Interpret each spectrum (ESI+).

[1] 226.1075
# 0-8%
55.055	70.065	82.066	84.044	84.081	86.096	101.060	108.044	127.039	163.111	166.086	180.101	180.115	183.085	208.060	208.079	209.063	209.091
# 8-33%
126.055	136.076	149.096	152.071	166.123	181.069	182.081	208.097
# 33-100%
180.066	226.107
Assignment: C11H16NO4+; most likely C11H15NO4 as [M+H]+. No structure assigned. A better scan would help confirm this. (p = 0.70). Retention 0.6 min.
Assigned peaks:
226.107 precursor
208.097 C11H14NO3+ (H2O lost)
182.081 C9H12NO3+ (C2H4O lost)
180.101 C10H14NO2+ (CH2O2 lost)
180.066 C9H10NO3+ (C2H6O lost)
166.086 C9H12NO2+ (C2H4O2 lost)
152.071 C8H10NO2+ (C3H6O2 lost)
149.096 C10H13O+ (CH3NO3 lost)
136.076 C8H10NO+ (C3H6O3 lost)
127.039 C6H7O3+ (C5H9NO lost)
126.055 C6H8NO2+ (C5H8O2 lost)
108.044 C6H6NO+ (C5H10O3 lost)
101.060 C5H9O2+ (C6H7NO2 lost)
86.096 C5H12N+ (C6H4O4 lost)
84.081 C5H10N+ (C6H6O4 lost)
84.044 C4H6NO+ (C7H10O3 lost)
82.066 C5H8N+ (C6H8O4 lost)
70.065 C4H8N+ (C7H8O4 lost)
55.055 C4H7+ (C7H9NO4 lost)

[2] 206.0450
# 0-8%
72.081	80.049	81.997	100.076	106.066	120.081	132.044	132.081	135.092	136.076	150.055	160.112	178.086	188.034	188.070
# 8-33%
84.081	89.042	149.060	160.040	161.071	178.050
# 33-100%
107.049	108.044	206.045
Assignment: C10H8NO4+; most likely C10H7NO4 as [M+H]+. No structure assigned. A better scan would help confirm this. (p = 0.71). Retention 0.6 min.
Chance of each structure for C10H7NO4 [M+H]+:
16% (8-hydroxy-4-oxo-1H-quinolin-2-yl) formate, O=COc1cc(=O)c2cccc(O)c2[nH]1
7% 8-hydroxy-2-methyl-1H-quinoline-4,5,6-trione, Cc1cc(=O)c2c([nH]1)C(O)=CC(=O)C2=O
77% other
Assigned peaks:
206.045 precursor
188.034 C10H6NO3+ (H2O lost)
178.050 C9H8NO3+ (CO lost)
160.040 C9H6NO2+ (CH2O2 lost)
150.055 C8H8NO2+ (C2O2 lost)
132.044 C8H6NO+ (C2H2O3 lost)
108.044 C6H6NO+ (C4H2O3 lost)
107.049 C7H7O+ (C3HNO3 lost)

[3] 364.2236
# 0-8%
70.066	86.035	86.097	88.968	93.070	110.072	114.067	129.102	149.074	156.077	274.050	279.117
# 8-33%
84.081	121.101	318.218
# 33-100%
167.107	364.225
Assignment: Ion formula probably C19H30N3O4+. A better scan would help confirm this. (p = 0.77). Retention 0.6 min.
Assigned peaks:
364.225 precursor
318.218 C18H28N3O2+ (CH2O2 lost)
167.107 C10H15O2+ (C9H15N3O2 lost)
129.102 C6H13N2O+
121.101 C9H13+
110.072 C5H8N3+
93.070 C7H9+
86.097 C5H12N+
84.081 C5H10N+
70.066 C4H8N+

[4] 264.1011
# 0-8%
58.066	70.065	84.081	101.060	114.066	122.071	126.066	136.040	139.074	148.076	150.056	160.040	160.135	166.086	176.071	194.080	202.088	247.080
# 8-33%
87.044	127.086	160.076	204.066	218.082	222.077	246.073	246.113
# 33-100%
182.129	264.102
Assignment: Small ions: 127.086 C6H11N2O+, 126.066 C5H8N3O+, 122.071 C6H8N3+, 114.066 C4H8N3O+, 101.060 C5H9O2+, 87.044 C4H7O2+, 84.081 C5H10N+, 70.065 C4H8N+, 58.066 C3H8N+. Retention 0.7 min.

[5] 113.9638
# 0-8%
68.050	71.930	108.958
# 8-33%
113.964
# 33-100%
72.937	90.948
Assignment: Reads as iron adduct ion (FeC2H4NO+). (p = 0.97). Retention 0.6 min.

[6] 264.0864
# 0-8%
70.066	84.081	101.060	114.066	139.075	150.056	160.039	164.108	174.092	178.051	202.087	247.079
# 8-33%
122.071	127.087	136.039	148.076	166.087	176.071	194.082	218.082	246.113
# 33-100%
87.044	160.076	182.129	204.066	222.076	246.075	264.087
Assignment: Ion formula probably C13H14NO5+. Another ion of the same compound would help confirm this. (p = 0.57). Retention 0.7 min.
Assigned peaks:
264.087 precursor
222.076 C11H12NO4+ (C2H2O lost)
218.082 C12H12NO3+ (CH2O2 lost)
204.066 C11H10NO3+ (C2H4O2 lost)
202.087 C12H12NO2+ (CH2O3 lost)
194.082 C10H12NO3+ (C3H2O2 lost)
178.051 C9H8NO3+ (C4H6O2 lost)
176.071 C10H10NO2+ (C3H4O3 lost)
174.092 C11H12NO+ (C2H2O4 lost)
166.087 C9H12NO2+ (C4H2O3 lost)
164.108 C10H14NO+ (C3O4 lost)
160.076 C10H10NO+ (C3H4O4 lost)
160.039 C9H6NO2+ (C4H8O3 lost)
150.056 C8H8NO2+ (C5H6O3 lost)
148.076 C9H10NO+ (C4H4O4 lost)
139.075 C8H11O2+ (C5H3NO3 lost)
136.039 C7H6NO2+ (C6H8O3 lost)
101.060 C5H9O2+ (C8H5NO3 lost)
87.044 C4H7O2+ (C9H7NO3 lost)
84.081 C5H10N+ (C8H4O5 lost)
70.066 C4H8N+ (C9H6O5 lost)

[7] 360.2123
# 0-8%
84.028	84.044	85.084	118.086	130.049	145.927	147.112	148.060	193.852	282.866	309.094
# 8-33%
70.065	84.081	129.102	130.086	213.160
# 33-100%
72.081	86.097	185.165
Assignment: Tentatively Leu-Val-Glu, CC(C)CC(N)C(=O)NC(C(=O)NC(CCC(=O)O)C(=O)O)C(C)C or a related isomer (C16H29N3O6, [M+H]+). Likely class: Polypeptides. (p = 0.51). Retention 0.6 min.
Chance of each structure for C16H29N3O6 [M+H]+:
6% Val-Ile-Glu, CCC(C)C(NC(=O)C(N)C(C)C)C(=O)NC(CCC(=O)O)C(=O)O
4% Leu-Val-Glu, CC(C)CC(N)C(=O)NC(C(=O)NC(CCC(=O)O)C(=O)O)C(C)C
4% Ile-Val-Glu, CCC(C)C(N)C(=O)NC(C(=O)NC(CCC(=O)O)C(=O)O)C(C)C
86% other
Assigned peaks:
213.160 C11H21N2O2+ (C5H9NO4 lost)
185.165 C10H21N2O+ (C6H9NO5 lost)
148.060 C5H10NO4+
147.112 C6H15N2O2+
130.086 C6H12NO2+
130.049 C5H8NO3+
129.102 C6H13N2O+
118.086 C5H12NO2+
86.097 C5H12N+
84.081 C5H10N+
84.044 C4H6NO+
72.081 C4H10N+
70.065 C4H8N+

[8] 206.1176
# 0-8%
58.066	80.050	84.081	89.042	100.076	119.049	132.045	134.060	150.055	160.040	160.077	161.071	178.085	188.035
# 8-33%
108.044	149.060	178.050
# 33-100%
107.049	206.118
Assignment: C12H16NO2+; most likely C12H15NO2 as [M+H]+. No structure assigned. (p = 0.71). Retention 0.6 min.
Chance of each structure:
26% N-cyclopropyl-3-(4-hydroxyphenyl)propanamide, O=C(CCc1ccc(O)cc1)NC1CC1 as [M+H]+
3% O=C(CCc1ccc(O)cc1)NCCCO as [M+H-H2O]+ (in silico)
71% other
Assigned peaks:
206.118 precursor
149.060 C9H9O2+ (C3H7N lost)
108.044 C6H6NO+ (C6H10O lost)
107.049 C7H7O+ (C5H9NO lost)
100.076 C5H10NO+ (C7H6O lost)

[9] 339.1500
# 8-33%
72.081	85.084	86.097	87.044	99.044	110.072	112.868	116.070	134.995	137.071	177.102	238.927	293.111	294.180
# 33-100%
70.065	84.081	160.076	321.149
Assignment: Small ions: 116.070 C5H10NO2+, 99.044 C5H7O2+, 87.044 C4H7O2+, 86.097 C5H12N+, 84.081 C5H10N+, 72.081 C4H10N+, 70.065 C4H8N+. Retention 0.6 min.

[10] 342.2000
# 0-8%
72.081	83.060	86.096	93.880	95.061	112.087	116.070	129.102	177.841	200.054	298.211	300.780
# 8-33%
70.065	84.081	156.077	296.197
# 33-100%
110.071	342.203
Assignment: C16H28N3O5+; most likely C16H27N3O5 as [M+H]+. No structure assigned. Likely class: Carboxylic acids and derivatives. (p = 0.87). Retention 0.7 min.
Chance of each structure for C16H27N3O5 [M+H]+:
16% O=C(CC(O)CCCCCCCO)NC(Cc1cnc[nH]1)C(=O)O (in silico)
84% other
Assigned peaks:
342.203 precursor
296.197 C15H26N3O3+ (CH2O2 lost)
156.077 C6H10N3O2+ (C10H18O3 lost)
129.102 C6H13N2O+
116.070 C5H10NO2+
112.087 C5H10N3+
110.071 C5H8N3+
95.061 C5H7N2+
86.096 C5H12N+
84.081 C5H10N+
83.060 C4H7N2+
70.065 C4H8N+

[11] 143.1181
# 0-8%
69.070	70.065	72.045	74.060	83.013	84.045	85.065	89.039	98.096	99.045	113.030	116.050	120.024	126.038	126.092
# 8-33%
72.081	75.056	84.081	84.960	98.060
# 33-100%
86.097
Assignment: C7H15N2O+; most likely C7H14N2O as [M+H]+. No structure assigned. Likely class: Carboxylic acids and derivatives. (p = 0.87). Retention 0.6 min.
Assigned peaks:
98.096 C6H12N+ (CH3NO lost)
98.060 C5H8NO+ (C2H7N lost)
86.097 C5H12N+ (C2H3NO lost)
84.081 C5H10N+ (C2H5NO lost)
84.045 C4H6NO+ (C3H9N lost)
75.056 C2H7N2O+ (C5H8 lost)
72.081 C4H10N+ (C3H5NO lost)

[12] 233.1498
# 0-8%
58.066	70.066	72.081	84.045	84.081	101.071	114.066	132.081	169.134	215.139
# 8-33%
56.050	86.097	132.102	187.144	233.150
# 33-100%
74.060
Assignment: C10H21N2O4+; most likely C10H20N2O4 as [M+H]+. No structure assigned. Likely class: Carboxylic acids and derivatives. (p = 0.98). Retention 0.6 min.
Chance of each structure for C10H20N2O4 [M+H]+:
30% Threonylleucine, CC(C)CC(NC(=O)C(N)C(C)O)C(=O)O
10% Thr-Ile, CCC(C)C(NC(=O)C(N)C(C)O)C(=O)O
60% other
Assigned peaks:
233.150 precursor
215.139 C10H19N2O3+ (H2O lost)
187.144 C9H19N2O2+ (CH2O2 lost)
132.102 C6H14NO2+ (C4H7NO2 lost)
101.071 C4H9N2O+ (C6H12O3 lost)
86.097 C5H12N+ (C5H9NO4 lost)
74.060 C3H8NO+ (C7H13NO3 lost)
72.081 C4H10N+ (C6H11NO4 lost)
56.050 C3H6N+ (C7H15NO4 lost)

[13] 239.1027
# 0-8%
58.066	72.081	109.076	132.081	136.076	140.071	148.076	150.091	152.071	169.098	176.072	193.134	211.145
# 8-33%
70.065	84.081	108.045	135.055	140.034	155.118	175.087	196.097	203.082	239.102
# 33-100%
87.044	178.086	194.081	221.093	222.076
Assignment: Reads as calcium adduct ion (CaC7H21NO5+). (p = 0.53). Retention 0.6 min.

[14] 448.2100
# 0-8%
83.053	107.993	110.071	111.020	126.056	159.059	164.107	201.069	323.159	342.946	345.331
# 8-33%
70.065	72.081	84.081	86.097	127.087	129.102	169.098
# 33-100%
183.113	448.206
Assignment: Small ions: 127.087 C6H11N2O+, 126.056 C6H8NO2+, 86.097 C5H12N+, 84.081 C5H10N+, 72.081 C4H10N+, 70.065 C4H8N+. Retention 0.6 min.

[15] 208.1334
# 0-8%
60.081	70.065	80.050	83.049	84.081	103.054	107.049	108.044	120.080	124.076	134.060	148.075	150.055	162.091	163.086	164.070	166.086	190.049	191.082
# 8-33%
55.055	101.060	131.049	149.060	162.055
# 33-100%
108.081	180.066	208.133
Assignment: Composition C12H18NO2+; not identified further. (p = 0.99). Retention 0.6 min.
Assigned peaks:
208.133 precursor
166.086 C9H12NO2+ (C3H6 lost)
162.091 C10H12NO+ (C2H6O lost)
149.060 C9H9O2+ (C3H9N lost)
131.049 C9H7O+ (C3H11NO lost)
108.081 C7H10N+ (C5H8O2 lost)
108.044 C6H6NO+ (C6H12O lost)
107.049 C7H7O+ (C5H11NO lost)
103.054 C8H7+ (C4H11NO2 lost)
101.060 C5H9O2+ (C7H9N lost)
84.081 C5H10N+ (C7H8O2 lost)
83.049 C5H7O+ (C7H11NO lost)
70.065 C4H8N+ (C8H10O2 lost)
60.081 C3H10N+ (C9H8O2 lost)
55.055 C4H7+ (C8H11NO2 lost)

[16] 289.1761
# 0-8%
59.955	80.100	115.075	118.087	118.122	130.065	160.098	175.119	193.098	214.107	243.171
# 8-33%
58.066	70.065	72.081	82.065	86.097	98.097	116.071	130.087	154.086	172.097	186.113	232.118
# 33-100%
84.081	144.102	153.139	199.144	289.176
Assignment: Ion formula probably C13H25N2O5+. (p = 0.60). Retention 0.7 min.
Assigned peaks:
289.176 precursor
243.171 C12H23N2O3+ (CH2O2 lost)
232.118 C10H18NO5+ (C3H7N lost)
214.107 C10H16NO4+ (C3H9NO lost)
199.144 C10H19N2O2+ (C3H6O3 lost)
193.098 C10H13N2O2+ (C3H12O3 lost)
186.113 C9H16NO3+ (C4H9NO2 lost)
172.097 C8H14NO3+ (C5H11NO2 lost)
160.098 C7H14NO3+ (C6H11NO2 lost)
154.086 C8H12NO2+ (C5H13NO3 lost)
153.139 C9H17N2+ (C4H8O5 lost)
144.102 C7H14NO2+ (C6H11NO3 lost)
130.087 C6H12NO2+ (C7H13NO3 lost)
130.065 C9H8N+ (C4H17NO5 lost)
118.122 C6H16NO+ (C7H9NO4 lost)
118.087 C5H12NO2+ (C8H13NO3 lost)
116.071 C5H10NO2+ (C8H15NO3 lost)
115.075 C6H11O2+ (C7H14N2O3 lost)
98.097 C6H12N+ (C7H13NO5 lost)
86.097 C5H12N+
84.081 C5H10N+
82.065 C5H8N+
72.081 C4H10N+
70.065 C4H8N+
58.066 C3H8N+

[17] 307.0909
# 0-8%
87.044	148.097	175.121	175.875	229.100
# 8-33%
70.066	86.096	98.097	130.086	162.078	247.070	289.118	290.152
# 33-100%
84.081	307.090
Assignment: Ion formula probably C12H16N2NaO6+. A better scan would help confirm this. (p = 0.65). Retention 0.6 min.
Assigned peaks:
307.090 precursor
247.070 C10H12N2NaO4+ (C2H4O2 lost)
175.121 C9H16N2Na+ (C3O6 lost)
148.097 C6H14NO3+ (C6H2NNaO3 lost)
130.086 C6H12NO2+ (C6H4NNaO4 lost)
98.097 C6H12N+
87.044 C4H7O2+
86.096 C5H12N+
84.081 C5H10N+
70.066 C4H8N+

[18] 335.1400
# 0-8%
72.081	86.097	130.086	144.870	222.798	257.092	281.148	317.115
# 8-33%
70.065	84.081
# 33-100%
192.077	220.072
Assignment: Small ions: 86.097 C5H12N+, 84.081 C5H10N+, 70.065 C4H8N+. Retention 0.6 min.

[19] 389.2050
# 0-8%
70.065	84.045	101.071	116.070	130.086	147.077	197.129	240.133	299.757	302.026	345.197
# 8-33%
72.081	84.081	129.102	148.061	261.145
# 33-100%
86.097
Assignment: Ion formula probably C16H29N4O7+. (p = 0.61). Retention 0.6 min.
Assigned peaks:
261.145 C11H21N2O5+ (C5H8N2O2 lost)
197.129 C10H17N2O2+ (C6H12N2O5 lost)
148.061 C5H10NO4+
130.086 C6H12NO2+
129.102 C6H13N2O+
86.097 C5H12N+
84.081 C5H10N+
72.081 C4H10N+
70.065 C4H8N+

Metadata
Organism: Mus musculus
Mass spectrometer: Q Exactive
This injection: method: C18 reverse phase, positive mode, Q Exactive; treatment: heat-killed Mycobacterium vaccae immunization (vs vehicle); social defeat: SD; time: day -1; latitude and longitude as deposited: 40.10 N, 107.25 W; material: feces; strain: C57BL/6N; setting: normal light:dark cycle
Study: ONR Primary - Stool
Keywords: GNPS, stool, sleep, metabolomics
MassIVE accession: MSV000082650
